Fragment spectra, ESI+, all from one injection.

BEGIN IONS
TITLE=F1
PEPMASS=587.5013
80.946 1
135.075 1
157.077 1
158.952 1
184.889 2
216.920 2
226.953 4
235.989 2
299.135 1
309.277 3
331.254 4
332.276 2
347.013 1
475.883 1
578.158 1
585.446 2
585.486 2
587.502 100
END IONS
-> The ion is C36H68NaO4+. This ion alone may not settle the call. Retention time: 582 s.

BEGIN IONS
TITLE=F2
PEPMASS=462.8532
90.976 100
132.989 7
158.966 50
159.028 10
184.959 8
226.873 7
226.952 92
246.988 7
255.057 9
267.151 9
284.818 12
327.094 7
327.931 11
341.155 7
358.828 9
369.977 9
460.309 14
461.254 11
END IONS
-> Likely inorganic or metal-containing ion. (p = 0.80). Retention time: 573 s.

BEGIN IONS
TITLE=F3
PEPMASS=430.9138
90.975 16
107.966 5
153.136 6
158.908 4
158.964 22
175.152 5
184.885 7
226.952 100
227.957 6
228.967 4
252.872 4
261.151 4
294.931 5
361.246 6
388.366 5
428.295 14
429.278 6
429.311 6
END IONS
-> Likely inorganic or metal-containing ion. (p = 0.80). Retention time: 574 s.

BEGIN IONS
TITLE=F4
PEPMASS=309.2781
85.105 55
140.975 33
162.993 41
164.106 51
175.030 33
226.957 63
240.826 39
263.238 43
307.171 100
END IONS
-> Tentative composition C20H37O2+. This scan alone may not settle the call. Retention time: 585 s.

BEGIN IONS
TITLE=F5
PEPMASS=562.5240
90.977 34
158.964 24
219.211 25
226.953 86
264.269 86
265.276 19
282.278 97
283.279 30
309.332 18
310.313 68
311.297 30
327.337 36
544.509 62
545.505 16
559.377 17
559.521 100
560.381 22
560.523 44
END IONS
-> The ion is C36H68NO3+. Retention time: 561 s.

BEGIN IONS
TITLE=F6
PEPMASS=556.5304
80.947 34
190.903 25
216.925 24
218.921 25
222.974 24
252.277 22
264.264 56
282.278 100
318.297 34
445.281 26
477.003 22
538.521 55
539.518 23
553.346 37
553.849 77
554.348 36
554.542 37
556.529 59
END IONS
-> The ion is C34H70NO4+. Much of the strong signal is not assigned to this ion. Retention time: 562 s.

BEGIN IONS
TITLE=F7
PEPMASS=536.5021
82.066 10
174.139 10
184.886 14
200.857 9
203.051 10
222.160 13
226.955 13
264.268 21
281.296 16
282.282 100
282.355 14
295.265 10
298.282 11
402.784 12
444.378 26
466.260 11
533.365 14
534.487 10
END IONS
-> The ion is C34H66NO3+. This scan alone may not settle the call. Much of the strong signal is not assigned to this ion. Retention time: 564 s.

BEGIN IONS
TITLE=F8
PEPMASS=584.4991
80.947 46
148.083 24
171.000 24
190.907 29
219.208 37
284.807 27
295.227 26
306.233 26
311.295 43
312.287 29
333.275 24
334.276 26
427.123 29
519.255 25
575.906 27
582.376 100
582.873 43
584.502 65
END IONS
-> Tentative composition C36H67NNaO3+. This ion alone may not settle the call. Much of the strong signal is not assigned to this ion. Retention time: 560 s.

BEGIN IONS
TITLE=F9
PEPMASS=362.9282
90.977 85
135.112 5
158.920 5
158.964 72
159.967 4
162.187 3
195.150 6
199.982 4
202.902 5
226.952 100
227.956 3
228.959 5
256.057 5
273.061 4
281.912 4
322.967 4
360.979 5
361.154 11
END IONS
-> Likely inorganic or metal-containing ion. (p = 0.80). Retention time: 587 s.

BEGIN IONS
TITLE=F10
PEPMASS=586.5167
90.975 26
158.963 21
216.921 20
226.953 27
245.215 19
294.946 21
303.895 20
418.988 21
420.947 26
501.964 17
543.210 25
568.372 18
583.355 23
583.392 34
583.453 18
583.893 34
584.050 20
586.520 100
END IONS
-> The ion is C36H69NNaO3+. This ion alone may not settle the call. Much of the strong signal is not assigned to this ion. Retention time: 586 s.

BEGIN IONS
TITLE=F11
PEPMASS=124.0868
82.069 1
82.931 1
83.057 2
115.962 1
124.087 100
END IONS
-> Tentative composition C6H10N3+. Retention time: 551 s.

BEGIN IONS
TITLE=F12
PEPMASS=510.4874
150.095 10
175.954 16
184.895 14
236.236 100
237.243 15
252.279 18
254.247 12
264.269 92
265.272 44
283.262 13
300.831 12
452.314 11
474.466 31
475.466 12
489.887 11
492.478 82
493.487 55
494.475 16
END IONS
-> C32H64NO3+; most likely C32H63NO3 as [M+H]+. No structure assigned. Likely class: Sphingolipids. (p = 0.85). Retention time: 551 s.

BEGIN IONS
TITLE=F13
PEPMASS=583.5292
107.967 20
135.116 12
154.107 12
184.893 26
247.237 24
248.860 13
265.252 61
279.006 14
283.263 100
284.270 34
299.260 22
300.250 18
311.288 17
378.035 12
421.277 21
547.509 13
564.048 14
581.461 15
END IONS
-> The ion is C36H71O5+. Retention time: 563 s.

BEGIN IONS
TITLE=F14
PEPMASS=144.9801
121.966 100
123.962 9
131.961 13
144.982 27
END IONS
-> Likely inorganic or metal-containing ion. (p = 0.80). Retention time: 558 s.

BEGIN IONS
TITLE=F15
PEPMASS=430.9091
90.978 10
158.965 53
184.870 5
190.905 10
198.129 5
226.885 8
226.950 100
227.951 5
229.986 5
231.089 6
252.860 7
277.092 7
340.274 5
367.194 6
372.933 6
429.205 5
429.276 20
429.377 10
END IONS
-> Likely inorganic or metal-containing ion. (p = 0.80). Retention time: 578 s.

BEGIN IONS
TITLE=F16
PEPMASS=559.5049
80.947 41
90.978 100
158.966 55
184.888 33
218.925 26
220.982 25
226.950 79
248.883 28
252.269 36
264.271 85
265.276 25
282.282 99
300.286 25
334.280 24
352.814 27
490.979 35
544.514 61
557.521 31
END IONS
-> Tentative composition C32H67N2O5+. Retention time: 561 s.

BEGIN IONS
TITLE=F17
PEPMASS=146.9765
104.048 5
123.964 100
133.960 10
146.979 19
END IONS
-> Likely inorganic or metal-containing ion. (p = 0.80). Retention time: 554 s.

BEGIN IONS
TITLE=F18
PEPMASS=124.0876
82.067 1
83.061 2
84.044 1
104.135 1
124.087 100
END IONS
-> Tentative composition C6H10N3+. This scan alone may not settle the call. Retention time: 580 s.

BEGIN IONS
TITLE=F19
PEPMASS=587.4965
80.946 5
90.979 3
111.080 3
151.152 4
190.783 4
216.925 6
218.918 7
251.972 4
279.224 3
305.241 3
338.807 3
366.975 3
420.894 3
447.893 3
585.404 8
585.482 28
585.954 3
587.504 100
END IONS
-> Tentative composition C36H68NaO4+. This scan alone may not settle the call. Retention time: 556 s.

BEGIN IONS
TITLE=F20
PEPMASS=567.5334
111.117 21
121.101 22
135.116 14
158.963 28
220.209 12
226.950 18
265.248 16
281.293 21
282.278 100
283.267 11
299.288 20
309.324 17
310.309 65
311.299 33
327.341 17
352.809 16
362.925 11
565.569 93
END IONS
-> The ion is C36H71O4+. This scan alone may not settle the call. Much of the strong signal is not assigned to this ion. Retention time: 562 s.

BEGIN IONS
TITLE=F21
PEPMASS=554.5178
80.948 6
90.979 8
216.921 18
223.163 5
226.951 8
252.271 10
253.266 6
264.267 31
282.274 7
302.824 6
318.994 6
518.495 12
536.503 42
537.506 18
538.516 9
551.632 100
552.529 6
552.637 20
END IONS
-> The ion is C34H68NO4+. Much of the strong signal is not assigned to this ion. Retention time: 564 s.

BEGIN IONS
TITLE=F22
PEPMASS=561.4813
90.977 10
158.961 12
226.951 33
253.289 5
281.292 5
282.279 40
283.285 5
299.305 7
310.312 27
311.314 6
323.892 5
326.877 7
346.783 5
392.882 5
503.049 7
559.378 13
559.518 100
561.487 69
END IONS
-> Tentative composition C34H66NaO4+. This ion alone may not settle the call. Much of the strong signal is not assigned to this ion. Retention time: 554 s.

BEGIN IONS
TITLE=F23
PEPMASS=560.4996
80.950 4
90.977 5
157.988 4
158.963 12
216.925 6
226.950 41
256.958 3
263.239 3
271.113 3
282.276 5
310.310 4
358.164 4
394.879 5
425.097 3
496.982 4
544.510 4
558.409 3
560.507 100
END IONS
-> Tentative composition C36H66NO3+. This scan alone may not settle the call. Retention time: 583 s.

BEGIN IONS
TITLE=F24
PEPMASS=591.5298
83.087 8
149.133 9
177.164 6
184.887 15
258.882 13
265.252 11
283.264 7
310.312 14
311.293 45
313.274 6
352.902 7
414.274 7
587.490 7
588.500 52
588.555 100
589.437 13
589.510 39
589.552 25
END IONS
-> Tentative composition C38H71O4+. This scan alone may not settle the call. Much of the strong signal is not assigned to this ion. Retention time: 563 s.

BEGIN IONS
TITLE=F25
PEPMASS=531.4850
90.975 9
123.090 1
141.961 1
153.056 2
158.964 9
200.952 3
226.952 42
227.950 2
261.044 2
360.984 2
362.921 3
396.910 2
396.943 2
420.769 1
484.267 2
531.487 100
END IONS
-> The ion is C32H64N2NaO2+. This ion alone may not settle the call. Retention time: 575 s.

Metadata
Organism or sample type: Homo sapiens
Acquired on: impact
Clinical group: healthy
Material: feces
Method: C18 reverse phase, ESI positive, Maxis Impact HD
Extract: ethanol-water (9:1)
Time: day 12
Title: Malawi Legume Study
